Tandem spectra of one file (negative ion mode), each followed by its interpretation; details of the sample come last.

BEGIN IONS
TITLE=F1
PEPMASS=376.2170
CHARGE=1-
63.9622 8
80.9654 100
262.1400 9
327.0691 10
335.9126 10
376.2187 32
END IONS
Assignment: Ion formula probably C18H34NO5S-. This scan alone may not settle the call. RT 736 s. CE 40.
Peak formulas, by exact mass: 376.2187 C18H34NO5S- (precursor) | 80.9654 HO3S-

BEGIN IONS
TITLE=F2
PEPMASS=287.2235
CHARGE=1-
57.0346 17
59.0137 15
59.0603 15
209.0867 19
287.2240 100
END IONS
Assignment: The ion is C16H31O4-. RT 737 s. CE 40.

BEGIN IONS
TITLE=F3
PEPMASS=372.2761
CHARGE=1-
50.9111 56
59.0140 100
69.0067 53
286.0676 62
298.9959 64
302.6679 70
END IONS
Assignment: Ion formula probably C20H38NO5-. Some main peaks are unassigned, so the spectrum may be mixed. RT 737 s. CE 40.

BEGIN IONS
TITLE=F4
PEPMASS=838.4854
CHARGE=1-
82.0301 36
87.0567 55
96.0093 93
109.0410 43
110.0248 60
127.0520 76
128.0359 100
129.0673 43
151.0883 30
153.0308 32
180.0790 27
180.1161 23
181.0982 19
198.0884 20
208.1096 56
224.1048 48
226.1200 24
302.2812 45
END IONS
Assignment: Unassigned. The spectrum may be mixed. RT 738 s. CE 40.

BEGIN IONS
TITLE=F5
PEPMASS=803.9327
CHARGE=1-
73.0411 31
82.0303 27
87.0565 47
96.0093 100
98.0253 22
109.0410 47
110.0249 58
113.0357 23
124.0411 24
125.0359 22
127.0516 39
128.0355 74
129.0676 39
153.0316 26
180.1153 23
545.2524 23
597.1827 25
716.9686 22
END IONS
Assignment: No confident match or formula. The spectrum may be mixed. RT 738 s. CE 40.

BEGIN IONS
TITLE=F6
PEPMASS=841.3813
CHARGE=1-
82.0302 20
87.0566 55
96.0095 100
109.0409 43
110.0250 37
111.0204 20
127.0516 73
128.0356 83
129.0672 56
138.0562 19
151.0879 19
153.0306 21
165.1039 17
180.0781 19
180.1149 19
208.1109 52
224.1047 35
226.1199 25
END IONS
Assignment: Unassigned. The spectrum may be mixed. RT 738 s. CE 40.

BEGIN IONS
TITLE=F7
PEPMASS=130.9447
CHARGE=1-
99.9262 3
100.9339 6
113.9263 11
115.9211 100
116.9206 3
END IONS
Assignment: Likely inorganic or metal-containing ion. RT 739 s. CE 40.

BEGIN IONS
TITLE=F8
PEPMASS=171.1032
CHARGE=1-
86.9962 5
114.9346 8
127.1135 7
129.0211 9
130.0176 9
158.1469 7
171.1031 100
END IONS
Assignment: Ion formula probably C9H15O3-. This scan alone may not settle the call. RT 740 s. CE 40.

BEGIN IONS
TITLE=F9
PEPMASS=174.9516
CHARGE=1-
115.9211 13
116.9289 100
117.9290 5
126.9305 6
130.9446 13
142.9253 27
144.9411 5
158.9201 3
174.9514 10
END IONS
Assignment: Likely inorganic or metal-containing ion. RT 740 s. CE 40.

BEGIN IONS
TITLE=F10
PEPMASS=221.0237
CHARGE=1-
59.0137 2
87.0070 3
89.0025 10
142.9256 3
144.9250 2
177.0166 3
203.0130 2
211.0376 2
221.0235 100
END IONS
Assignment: Neutral losses: H2O to 203.0130. RT 741 s. CE 40.

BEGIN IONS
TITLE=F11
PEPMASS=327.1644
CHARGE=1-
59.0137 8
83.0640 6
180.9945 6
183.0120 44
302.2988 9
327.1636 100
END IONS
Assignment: Ion C17H27O4S-, likely [M-H]- of C17H28O4S; structure open. This scan alone may not settle the call. RT 742 s. CE 40.
Peak formulas, by exact mass: 327.1636 C17H27O4S- (precursor) | 183.0120 C8H7O3S- | 59.0137 C2H3O2-

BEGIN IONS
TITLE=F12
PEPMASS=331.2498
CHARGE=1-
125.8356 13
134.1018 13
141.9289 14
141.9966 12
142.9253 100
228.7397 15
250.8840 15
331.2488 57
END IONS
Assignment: Ion formula probably C18H35O5-. Another ion of the same compound would help confirm this. Some main peaks are unassigned, so the spectrum may be mixed. The spectrum may be mixed. RT 743 s. CE 40.

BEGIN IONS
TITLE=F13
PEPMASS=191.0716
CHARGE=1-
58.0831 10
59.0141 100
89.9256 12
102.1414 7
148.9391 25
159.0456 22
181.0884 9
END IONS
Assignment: Ranked ion formulas (unconfirmed): C11H11O3- 0.83. If right, neutral C11H12O3, [M-H]-. Under C11H11O3-: fragments: 159.0456 C10H7O2-, 59.0141 C2H3O2-. Neutral losses: CH4O to 159.0456. RT 745 s. CE 40.

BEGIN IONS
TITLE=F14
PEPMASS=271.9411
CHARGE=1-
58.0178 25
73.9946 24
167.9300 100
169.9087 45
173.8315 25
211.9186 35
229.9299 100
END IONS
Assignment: Likely inorganic or metal-containing ion. RT 746 s. CE 40.

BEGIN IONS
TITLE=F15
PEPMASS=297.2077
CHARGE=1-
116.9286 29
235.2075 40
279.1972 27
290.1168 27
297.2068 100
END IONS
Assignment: Ion C17H29O4-, likely [M-H]- of C17H30O4; structure open. RT 747 s. CE 40.
Peak formulas, by exact mass: 297.2068 C17H29O4- (precursor) | 279.1972 C17H27O3- loss of H2O | 235.2075 C16H27O- loss of CH2O3

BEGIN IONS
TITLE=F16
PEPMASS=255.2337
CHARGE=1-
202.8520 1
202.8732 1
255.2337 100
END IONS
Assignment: Ion formula probably C16H31O2-. This scan alone may not settle the call. RT 748 s. CE 40.

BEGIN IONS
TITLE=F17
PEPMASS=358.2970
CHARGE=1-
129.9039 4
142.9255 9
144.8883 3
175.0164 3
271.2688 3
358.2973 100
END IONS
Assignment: Ion formula probably C20H40NO4-. This scan alone may not settle the call. RT 748 s. CE 40.

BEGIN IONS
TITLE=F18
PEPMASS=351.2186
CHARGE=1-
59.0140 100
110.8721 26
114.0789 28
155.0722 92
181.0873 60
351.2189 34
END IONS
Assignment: Ion C20H31O5-, likely [M-H]- of C20H32O5; structure open. RT 750 s. CE 40.
Peak formulas, by exact mass: 351.2189 C20H31O5- (precursor) | 181.0873 C10H13O3- | 155.0722 C8H11O3- | 59.0140 C2H3O2-
Candidates for C20H32O5 [M-H]-, with the chance of each: CCCCCC=CC=CC1CC(C(O)CC=CCCCC(=O)O)OO1: 12% | 11-acetyl-12-formyl-8-hydroxyheptadeca-5,9-dienoic acid, CCCCCC(C=O)C(C=CC(O)CC=CCCCC(=O)O)C(C)=O: 5% | something else: 83%

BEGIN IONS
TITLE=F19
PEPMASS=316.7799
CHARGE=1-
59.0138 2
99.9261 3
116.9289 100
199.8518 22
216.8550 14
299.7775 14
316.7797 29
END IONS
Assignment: Likely inorganic or metal-containing ion. RT 752 s. CE 40.

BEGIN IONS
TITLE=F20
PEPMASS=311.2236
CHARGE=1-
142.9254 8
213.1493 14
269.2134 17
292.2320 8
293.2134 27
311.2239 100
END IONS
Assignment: Ion C18H31O4-, likely [M-H]- of C18H32O4; structure open. RT 752 s. CE 40.
Peak formulas, by exact mass: 311.2239 C18H31O4- (precursor) | 293.2134 C18H29O3- loss of H2O | 269.2134 C16H29O3- loss of C2H2O | 213.1493 C12H21O3- loss of C6H10O

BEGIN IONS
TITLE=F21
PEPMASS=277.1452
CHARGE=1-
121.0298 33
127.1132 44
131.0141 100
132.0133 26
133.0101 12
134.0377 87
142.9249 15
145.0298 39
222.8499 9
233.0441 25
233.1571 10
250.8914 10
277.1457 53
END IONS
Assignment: Ion C16H21O4-, likely [M-H]- of C16H22O4; structure open. RT 754 s. CE 40.
Peak formulas, by exact mass: 277.1457 C16H21O4- (precursor) | 145.0298 C9H5O2- | 134.0377 C8H6O2-• | 127.1132 C8H15O- | 121.0298 C7H5O2-
Candidates for C16H22O4 [M-H]-, with the chance of each: Octyl hydrogen phthalate, CCCCCCCCOC(=O)c1ccccc1C(=O)O: 25% | MEHP, CCCCC(CC)COC(=O)c1ccccc1C(=O)O: 13% | something else: 62%

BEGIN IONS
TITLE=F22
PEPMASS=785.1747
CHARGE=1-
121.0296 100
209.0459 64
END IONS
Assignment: Tentatively O=C(O)c1ccc(C(=O)OCCOC(=O)c2ccc(C(=O)OCCOC(=O)c3ccc(C(=O)OCCOC(=O)c4ccc(C(=O)OCCO)cc4)cc3)cc2)cc1 (C40H34O17, [M-H]-). This scan alone may not settle the call. RT 755 s. CE 40.
Peak formulas, by exact mass: 209.0459 C10H9O5- | 121.0296 C7H5O2-
Candidates for C40H34O17 [M-H]-, with the chance of each: O=C(O)c1ccc(C(=O)OCCOC(=O)c2ccc(C(=O)OCCOC(=O)c3ccc(C(=O)OCCOC(=O)c4ccc(C(=O)OCCO)cc4)cc3)cc2)cc1: 61% | something else: 39%

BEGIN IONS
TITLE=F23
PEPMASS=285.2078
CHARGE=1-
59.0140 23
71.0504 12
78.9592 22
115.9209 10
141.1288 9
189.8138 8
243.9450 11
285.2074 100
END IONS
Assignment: Ion formula probably C16H29O4-. RT 755 s. CE 40.

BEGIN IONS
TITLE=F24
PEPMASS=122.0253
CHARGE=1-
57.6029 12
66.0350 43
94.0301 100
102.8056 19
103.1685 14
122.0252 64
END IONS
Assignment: Ion C6H4NO2-, likely [M-H]- of C6H5NO2; structure open. RT 756 s. CE 40.
Peak formulas, by exact mass: 122.0252 C6H4NO2- (precursor) | 94.0301 C5H4NO- loss of CO | 66.0350 C4H4N- loss of C2O2
Candidates for C6H5NO2 [M-H]-, with the chance of each: 1H-pyrrole-2,5-dicarbaldehyde, O=Cc1ccc(C=O)[nH]1: 8% | 1H-pyrrole-2,4-dicarbaldehyde, O=Cc1c[nH]c(C=O)c1: 5% | something else: 87%

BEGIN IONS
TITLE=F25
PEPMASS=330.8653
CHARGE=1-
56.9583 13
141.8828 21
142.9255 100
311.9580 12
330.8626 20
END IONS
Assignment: Likely inorganic or metal-containing ion. The spectrum may be mixed. RT 756 s. CE 40.

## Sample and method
Organism: Mus musculus
Acquired on: Thermo Q Exactive HF hybrid Orbitrap
Sample metadata: material: anterior cingulate cortex; genotype: Shank3b knockout; chromatography: Reversed phase; Thermo Hypersil GOLD aQ (100 x 2.1mm,1.9um); treatment: KO; sample source: Anterior Cingulate Cortex
Dataset: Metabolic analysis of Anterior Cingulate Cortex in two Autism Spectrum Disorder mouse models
